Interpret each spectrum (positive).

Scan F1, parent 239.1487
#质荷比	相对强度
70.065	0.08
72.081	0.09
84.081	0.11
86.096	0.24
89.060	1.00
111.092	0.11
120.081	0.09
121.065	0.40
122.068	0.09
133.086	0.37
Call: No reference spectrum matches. No formula scored well. By mass alone: 120.081 C8H10N+, 111.092 C6H11N2+, 89.060 C4H9O2+, 86.096 C5H12N+, 84.081 C5H10N+, 72.081 C4H10N+, 70.065 C4H8N+. Commonly read as 89.060 (polyethylene glycol unit), 86.096 (leucine or isoleucine immonium), though other structures fit. RT = 1.8 min

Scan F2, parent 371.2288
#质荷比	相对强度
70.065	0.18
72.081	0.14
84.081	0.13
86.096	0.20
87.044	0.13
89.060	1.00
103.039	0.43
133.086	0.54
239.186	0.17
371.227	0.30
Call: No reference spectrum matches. Tentative formulas, best first: C17H31N4O5+ (100% of fragment height). Top candidate: [M+H]+ of C17H30N4O5. Under C17H31N4O5+: peaks explained: 239.186 C12H23N4O+, 103.039 C4H7O3+, 87.044 C4H7O2+, 86.096 C5H12N+, 84.081 C5H10N+, 72.081 C4H10N+, 70.065 C4H8N+. Neutral losses: C5H8O4 to 239.186. RT = 1.8 min

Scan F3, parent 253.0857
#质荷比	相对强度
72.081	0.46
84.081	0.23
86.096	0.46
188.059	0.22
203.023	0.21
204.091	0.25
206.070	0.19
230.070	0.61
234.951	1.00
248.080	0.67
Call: Probably not a sample metabolite as such: calcium adduct ion, CaC10H17N2O3+. (p = 0.60). RT = 1.8 min

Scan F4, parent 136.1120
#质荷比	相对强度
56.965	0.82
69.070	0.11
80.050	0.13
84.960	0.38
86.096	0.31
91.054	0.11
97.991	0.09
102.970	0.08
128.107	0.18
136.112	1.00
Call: Best ion formula, uncertain: C9H14N+. RT = 1.8 min

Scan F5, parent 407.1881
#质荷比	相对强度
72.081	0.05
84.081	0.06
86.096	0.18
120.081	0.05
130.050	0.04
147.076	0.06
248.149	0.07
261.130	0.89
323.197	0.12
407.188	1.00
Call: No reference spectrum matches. No formula scored well. Neutral losses: C6H10O4 to 261.130. By mass alone: 147.076 C5H11N2O3+, 120.081 C8H10N+, 86.096 C5H12N+, 84.081 C5H10N+, 72.081 C4H10N+. Commonly read as 86.096 (leucine or isoleucine immonium), though other structures fit. RT = 1.8 min

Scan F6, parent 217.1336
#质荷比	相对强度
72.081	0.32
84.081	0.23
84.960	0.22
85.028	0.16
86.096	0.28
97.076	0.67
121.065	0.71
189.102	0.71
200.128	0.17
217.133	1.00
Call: Best ion formula, uncertain: C13H17N2O+. A better scan would help confirm this. (p = 0.66). RT = 1.9 min.
Peak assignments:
- 72.081: C4H10N+
- 84.081: C5H10N+
- 86.096: C5H12N+
- 97.076: C5H9N2+
- 121.065: C8H9O+
- 189.102: C11H13N2O+
- 217.133: precursor

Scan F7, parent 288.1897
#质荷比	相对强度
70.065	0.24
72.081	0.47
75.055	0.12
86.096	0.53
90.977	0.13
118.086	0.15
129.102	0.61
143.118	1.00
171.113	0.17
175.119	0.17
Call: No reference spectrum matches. No formula scored well. By mass alone: 171.113 C8H15N2O2+, 129.102 C6H13N2O+, 118.086 C5H12NO2+, 86.096 C5H12N+, 75.055 C2H7N2O+, 72.081 C4H10N+, 70.065 C4H8N+. Commonly read as 86.096 (leucine or isoleucine immonium), 70.065 (proline immonium), though other structures fit. RT = 1.9 min

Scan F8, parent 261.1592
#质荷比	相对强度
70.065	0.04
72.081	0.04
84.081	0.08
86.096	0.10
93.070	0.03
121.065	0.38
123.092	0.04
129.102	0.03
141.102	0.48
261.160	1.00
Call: Ion C15H21N2O2+, likely [M+H]+ of C15H20N2O2; structure open. (p = 0.74). RT = 1.9 min.
Peak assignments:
- 70.065: C4H8N+
- 72.081: C4H10N+
- 84.081: C5H10N+
- 86.096: C5H12N+
- 93.070: C7H9+
- 121.065: C8H9O+
- 123.092: C7H11N2+
- 129.102: C6H13N2O+
- 141.102: C7H13N2O+
- 261.160: precursor

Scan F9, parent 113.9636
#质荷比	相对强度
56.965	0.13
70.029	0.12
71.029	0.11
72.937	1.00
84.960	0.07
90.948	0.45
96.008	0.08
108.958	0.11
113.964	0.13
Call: Probably not a sample metabolite as such: iron adduct ion, FeC2H4NO+. (p = 0.97). RT = 1.9 min

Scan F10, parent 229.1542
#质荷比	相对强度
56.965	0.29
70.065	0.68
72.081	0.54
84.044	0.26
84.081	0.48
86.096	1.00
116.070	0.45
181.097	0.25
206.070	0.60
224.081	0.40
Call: Ion C11H21N2O3+, likely [M+H]+ of C11H20N2O3; structure open. Class: Carboxylic acids and derivatives. (p = 0.72). RT = 1.9 min.
Peak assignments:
- 70.065: C4H8N+
- 72.081: C4H10N+
- 84.044: C4H6NO+
- 84.081: C5H10N+
- 86.096: C5H12N+
- 116.070: C5H10NO2+
- 181.097: C9H13N2O2+

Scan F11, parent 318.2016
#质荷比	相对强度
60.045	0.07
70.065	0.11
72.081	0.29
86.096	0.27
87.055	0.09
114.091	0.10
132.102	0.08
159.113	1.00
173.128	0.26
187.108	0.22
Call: [M+H]+ of C14H27N3O5; a weak lead is Ser-Val-Leu, CC(C)CC(NC(=O)C(NC(=O)C(N)CO)C(C)C)C(=O)O or something close to it. Class: Carboxylic acids and derivatives. (p = 0.52). RT = 1.9 min.
Peak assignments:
- 60.045: C2H6NO+
- 70.065: C4H8N+
- 72.081: C4H10N+
- 86.096: C5H12N+
- 87.055: C3H7N2O+
- 114.091: C6H12NO+
- 132.102: C6H14NO2+
- 159.113: C7H15N2O2+
- 173.128: C8H17N2O2+
- 187.108: C8H15N2O3+
Structure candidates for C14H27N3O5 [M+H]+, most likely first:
- Ser-Val-Ile, CCC(C)C(NC(=O)C(NC(=O)C(N)CO)C(C)C)C(=O)O 0.20
- Ser-Val-Leu, CC(C)CC(NC(=O)C(NC(=O)C(N)CO)C(C)C)C(=O)O 0.15
- Ser-Leu-Val, CC(C)CC(NC(=O)C(N)CO)C(=O)NC(C(=O)O)C(C)C 0.07
- something else 0.58

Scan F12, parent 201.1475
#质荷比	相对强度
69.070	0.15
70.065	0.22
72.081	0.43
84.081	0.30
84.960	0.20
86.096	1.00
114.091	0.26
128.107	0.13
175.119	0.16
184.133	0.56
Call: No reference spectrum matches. No formula scored well. By mass alone: 128.107 C7H14NO+, 69.070 C5H9+. RT = 1.9 min

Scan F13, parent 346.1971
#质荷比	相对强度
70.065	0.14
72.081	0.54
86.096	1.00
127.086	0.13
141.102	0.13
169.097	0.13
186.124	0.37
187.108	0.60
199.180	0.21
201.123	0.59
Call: [M+H]+ of C15H27N3O6; a weak lead is Asp-Leu-Val, CC(C)CC(NC(=O)C(N)CC(=O)O)C(=O)NC(C(=O)O)C(C)C or something close to it. (p = 0.52). RT = 1.9 min.
Peak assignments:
- 70.065: C4H8N+
- 72.081: C4H10N+
- 86.096: C5H12N+
- 127.086: C6H11N2O+
- 141.102: C7H13N2O+
- 169.097: C8H13N2O2+
- 186.124: C8H16N3O2+
- 187.108: C8H15N2O3+
- 199.180: C11H23N2O+
- 201.123: C9H17N2O3+
Structure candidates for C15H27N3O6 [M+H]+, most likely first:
- Asp-Leu-Val, CC(C)CC(NC(=O)C(N)CC(=O)O)C(=O)NC(C(=O)O)C(C)C 0.08
- Asp-Ile-Val, CCC(C)C(NC(=O)C(N)CC(=O)O)C(=O)NC(C(=O)O)C(C)C 0.07
- something else 0.85

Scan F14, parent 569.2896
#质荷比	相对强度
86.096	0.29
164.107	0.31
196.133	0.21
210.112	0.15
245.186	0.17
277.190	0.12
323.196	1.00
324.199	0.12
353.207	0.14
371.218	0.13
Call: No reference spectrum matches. Tentative formulas, best first: C28H45N2O8S+ (100% of fragment height). Neutral losses: C12H20O10 to 245.186. By mass alone: 164.107 C10H14NO+, 86.096 C5H12N+. Commonly read as 86.096 (leucine or isoleucine immonium), though other structures fit. RT = 1.9 min

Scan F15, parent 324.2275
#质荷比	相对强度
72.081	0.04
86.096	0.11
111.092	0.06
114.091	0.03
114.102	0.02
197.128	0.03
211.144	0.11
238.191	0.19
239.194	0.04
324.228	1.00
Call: Best ion formula, uncertain: C17H30N3O3+. Class: Carboxylic acids and derivatives. (p = 0.65). RT = 2.0 min.
Peak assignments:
- 72.081: C4H10N+
- 86.096: C5H12N+
- 111.092: C6H11N2+
- 114.091: C6H12NO+
- 114.102: C5H12N3+
- 197.128: C10H17N2O2+
- 211.144: C11H19N2O2+
- 238.191: C13H24N3O+
- 324.228: precursor

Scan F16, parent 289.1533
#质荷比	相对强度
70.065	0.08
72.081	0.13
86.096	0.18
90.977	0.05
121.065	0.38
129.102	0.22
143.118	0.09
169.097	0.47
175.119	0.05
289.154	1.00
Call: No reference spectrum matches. Tentative formulas, best first: C16H21N2O3+ (81% of fragment height). By mass alone: 169.097 C8H13N2O2+, 143.118 C7H15N2O+, 129.102 C6H13N2O+, 121.065 C8H9O+, 86.096 C5H12N+, 72.081 C4H10N+, 70.065 C4H8N+. Commonly read as 86.096 (leucine or isoleucine immonium), 70.065 (proline immonium), though other structures fit. RT = 2.0 min

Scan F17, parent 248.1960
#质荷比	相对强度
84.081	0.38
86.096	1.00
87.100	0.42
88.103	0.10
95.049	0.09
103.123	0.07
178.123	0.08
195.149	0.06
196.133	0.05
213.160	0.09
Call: Best ion formula, uncertain: C11H26N3O3+. (p = 0.63). RT = 2.0 min.
Peak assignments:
- 84.081: C5H10N+
- 86.096: C5H12N+
- 95.049: C6H7O+
- 103.123: C5H15N2+
- 195.149: C11H19N2O+
- 213.160: C11H21N2O2+

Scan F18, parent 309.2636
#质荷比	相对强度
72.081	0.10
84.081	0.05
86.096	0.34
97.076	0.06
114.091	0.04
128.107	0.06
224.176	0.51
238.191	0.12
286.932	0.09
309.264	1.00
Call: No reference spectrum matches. No formula scored well. By mass alone: 128.107 C7H14NO+, 114.091 C6H12NO+, 97.076 C5H9N2+, 86.096 C5H12N+, 84.081 C5H10N+, 72.081 C4H10N+. Commonly read as 86.096 (leucine or isoleucine immonium), though other structures fit. RT = 2.0 min

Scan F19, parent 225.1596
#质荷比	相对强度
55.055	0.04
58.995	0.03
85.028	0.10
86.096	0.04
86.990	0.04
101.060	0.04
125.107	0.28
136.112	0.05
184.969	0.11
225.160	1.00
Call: Best ion formula, uncertain: C12H21N2O2+. (p = 0.81). RT = 2.0 min.
Peak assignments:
- 55.055: C4H7+
- 85.028: C4H5O2+
- 86.096: C5H12N+
- 101.060: C5H9O2+
- 125.107: C7H13N2+
- 136.112: C9H14N+
- 225.160: precursor

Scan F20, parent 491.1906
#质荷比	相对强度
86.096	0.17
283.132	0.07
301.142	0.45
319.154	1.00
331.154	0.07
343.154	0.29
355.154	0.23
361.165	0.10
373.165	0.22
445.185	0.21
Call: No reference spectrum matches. No formula scored well. Neutral losses: CH2O2 to 445.185. By mass alone: 86.096 C5H12N+. Commonly read as 86.096 (leucine or isoleucine immonium), though other structures fit. RT = 2.0 min

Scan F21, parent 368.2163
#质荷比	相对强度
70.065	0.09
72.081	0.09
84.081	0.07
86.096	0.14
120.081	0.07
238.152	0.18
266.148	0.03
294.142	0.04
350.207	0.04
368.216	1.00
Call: Best ion formula, uncertain: C16H31N3NaO5+. A better scan would help confirm this. (p = 0.55). RT = 2.0 min.
Peak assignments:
- 70.065: C4H8N+
- 72.081: C4H10N+
- 84.081: C5H10N+
- 86.096: C5H12N+
- 120.081: C8H10N+
- 238.152: C10H21N3NaO2+
- 266.148: C11H21N3NaO3+
- 294.142: C12H21N3NaO4+
- 368.216: precursor
Structure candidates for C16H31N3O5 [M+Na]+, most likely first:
- CCCCCNC(=O)CNC(=O)CCNC(=O)C(O)C(C)(C)CO 0.14
- CC(C)(CO)C(O)C(=O)NCCC(=O)NCCCN1CCOCC1 0.07
- something else 0.79

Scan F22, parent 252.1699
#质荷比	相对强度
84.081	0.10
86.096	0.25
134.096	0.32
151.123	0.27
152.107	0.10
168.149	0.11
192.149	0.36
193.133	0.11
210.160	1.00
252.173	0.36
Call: Best ion formula, uncertain: C13H22N3O2+. (p = 0.53). RT = 2.0 min.
Peak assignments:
- 84.081: C5H10N+
- 86.096: C5H12N+
- 134.096: C9H12N+
- 151.123: C9H15N2+
- 152.107: C9H14NO+
- 168.149: C9H18N3+
- 192.149: C11H18N3+
- 193.133: C11H17N2O+
- 210.160: C11H20N3O+
- 252.173: precursor

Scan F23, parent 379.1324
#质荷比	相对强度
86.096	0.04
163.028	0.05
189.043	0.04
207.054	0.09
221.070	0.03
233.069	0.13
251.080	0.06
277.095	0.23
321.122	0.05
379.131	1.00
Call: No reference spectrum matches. No formula scored well. By mass alone: 86.096 C5H12N+. Commonly read as 86.096 (leucine or isoleucine immonium), though other structures fit. RT = 2.0 min

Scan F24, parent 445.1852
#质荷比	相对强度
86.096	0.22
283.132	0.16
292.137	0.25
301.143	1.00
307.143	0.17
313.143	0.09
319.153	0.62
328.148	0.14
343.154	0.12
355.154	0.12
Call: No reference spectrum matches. No formula scored well. Neutral losses: C6H10O5 to 283.132. By mass alone: 86.096 C5H12N+. Commonly read as 86.096 (leucine or isoleucine immonium), though other structures fit. RT = 2.0 min

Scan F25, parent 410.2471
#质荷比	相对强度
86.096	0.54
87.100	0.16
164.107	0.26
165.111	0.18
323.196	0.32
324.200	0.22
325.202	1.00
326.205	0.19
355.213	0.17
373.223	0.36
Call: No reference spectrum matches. No formula scored well. By mass alone: 164.107 C10H14NO+, 86.096 C5H12N+. Commonly read as 86.096 (leucine or isoleucine immonium), though other structures fit. RT = 2.0 min

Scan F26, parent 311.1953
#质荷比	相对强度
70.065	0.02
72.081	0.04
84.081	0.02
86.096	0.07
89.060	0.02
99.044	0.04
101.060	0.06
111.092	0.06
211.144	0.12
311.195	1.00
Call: Best ion formula, uncertain: C16H27N2O4+. This spectrum alone may not be enough to confirm it. (p = 0.57). RT = 2.0 min.
Peak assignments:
- 70.065: C4H8N+
- 72.081: C4H10N+
- 84.081: C5H10N+
- 86.096: C5H12N+
- 99.044: C5H7O2+
- 101.060: C5H9O2+
- 111.092: C6H11N2+
- 211.144: C11H19N2O2+
- 311.195: precursor

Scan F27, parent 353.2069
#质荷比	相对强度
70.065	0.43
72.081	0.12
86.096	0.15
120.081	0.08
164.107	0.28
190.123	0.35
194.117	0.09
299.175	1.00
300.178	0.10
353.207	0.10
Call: Ion formula C18H29N2O5+; adduct and structure open. Class: Carboxylic acids and derivatives. A better scan would help confirm this. (p = 0.92). RT = 2.0 min.
Peak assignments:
- 70.065: C4H8N+
- 72.081: C4H10N+
- 86.096: C5H12N+
- 120.081: C8H10N+
- 164.107: C10H14NO+
- 190.123: C12H16NO+
- 194.117: C11H16NO2+
- 299.175: C18H23N2O2+
- 353.207: precursor

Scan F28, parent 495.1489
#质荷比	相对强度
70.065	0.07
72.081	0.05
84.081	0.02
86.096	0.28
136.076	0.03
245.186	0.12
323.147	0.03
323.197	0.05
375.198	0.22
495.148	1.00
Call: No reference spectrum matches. No formula scored well. By mass alone: 136.076 C8H10NO+, 86.096 C5H12N+, 84.081 C5H10N+, 72.081 C4H10N+, 70.065 C4H8N+. Commonly read as 86.096 (leucine or isoleucine immonium), 70.065 (proline immonium), though other structures fit. RT = 2.1 min

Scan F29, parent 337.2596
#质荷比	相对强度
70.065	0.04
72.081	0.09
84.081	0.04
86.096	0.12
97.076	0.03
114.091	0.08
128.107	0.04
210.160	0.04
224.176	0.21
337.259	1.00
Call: Best ion formula, uncertain: C18H33N4O2+. (p = 0.51). RT = 2.1 min.
Peak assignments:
- 70.065: C4H8N+
- 72.081: C4H10N+
- 84.081: C5H10N+
- 86.096: C5H12N+
- 97.076: C5H9N2+
- 114.091: C6H12NO+
- 128.107: C7H14NO+
- 210.160: C11H20N3O+
- 224.176: C12H22N3O+
- 337.259: precursor

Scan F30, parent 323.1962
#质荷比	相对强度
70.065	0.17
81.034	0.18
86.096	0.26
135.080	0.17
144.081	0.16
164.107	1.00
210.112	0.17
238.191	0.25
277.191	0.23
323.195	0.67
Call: Best ion formula, uncertain: C17H27N2O4+. A better scan would help confirm this. (p = 0.90). RT = 2.1 min.
Peak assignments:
- 70.065: C4H8N+
- 81.034: C5H5O+
- 86.096: C5H12N+
- 135.080: C9H11O+
- 144.081: C10H10N+
- 164.107: C10H14NO+
- 210.112: C11H16NO3+
- 277.191: C16H25N2O2+
- 323.195: precursor

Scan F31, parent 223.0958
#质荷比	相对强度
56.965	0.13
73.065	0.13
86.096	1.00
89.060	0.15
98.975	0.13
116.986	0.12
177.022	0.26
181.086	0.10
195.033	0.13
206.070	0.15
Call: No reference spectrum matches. Tentative formulas, best first: C7H16ClN4O2+ (48% of fragment height). Neutral losses: NH3 to 206.070, C2H2O to 181.086. By mass alone: 89.060 C4H9O2+, 86.096 C5H12N+, 73.065 C4H9O+. Commonly read as 86.096 (leucine or isoleucine immonium), though other structures fit. RT = 2.1 min

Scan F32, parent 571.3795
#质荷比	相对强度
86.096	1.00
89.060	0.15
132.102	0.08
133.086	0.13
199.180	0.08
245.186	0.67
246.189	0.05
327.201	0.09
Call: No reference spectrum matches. Tentative formulas, best first: C26H55N2O11+ (91% of fragment height). By mass alone: 132.102 C6H14NO2+, 89.060 C4H9O2+, 86.096 C5H12N+. Commonly read as 89.060 (polyethylene glycol unit), 86.096 (leucine or isoleucine immonium), though other structures fit. RT = 2.1 min

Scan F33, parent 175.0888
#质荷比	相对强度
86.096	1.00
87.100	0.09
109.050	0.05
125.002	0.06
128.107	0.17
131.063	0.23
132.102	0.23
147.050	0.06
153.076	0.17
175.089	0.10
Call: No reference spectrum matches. No formula scored well. By mass alone: 128.107 C7H14NO+, 86.096 C5H12N+. Commonly read as 86.096 (leucine or isoleucine immonium), though other structures fit. RT = 2.1 min

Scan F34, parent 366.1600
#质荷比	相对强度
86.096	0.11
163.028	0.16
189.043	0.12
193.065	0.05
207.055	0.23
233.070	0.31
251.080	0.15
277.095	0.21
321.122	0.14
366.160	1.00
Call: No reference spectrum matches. No formula scored well. By mass alone: 86.096 C5H12N+. Commonly read as 86.096 (leucine or isoleucine immonium), though other structures fit. RT = 2.1 min

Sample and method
Sample origin: Homo sapiens
Acquired on: Q Exactive
Study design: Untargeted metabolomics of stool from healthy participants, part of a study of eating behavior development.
Sample: material: stool; method: C18 RP-UHPLC, Q Exactive, positive mode; clinical group: healthy; extract: ethanol-water (9:1)
Data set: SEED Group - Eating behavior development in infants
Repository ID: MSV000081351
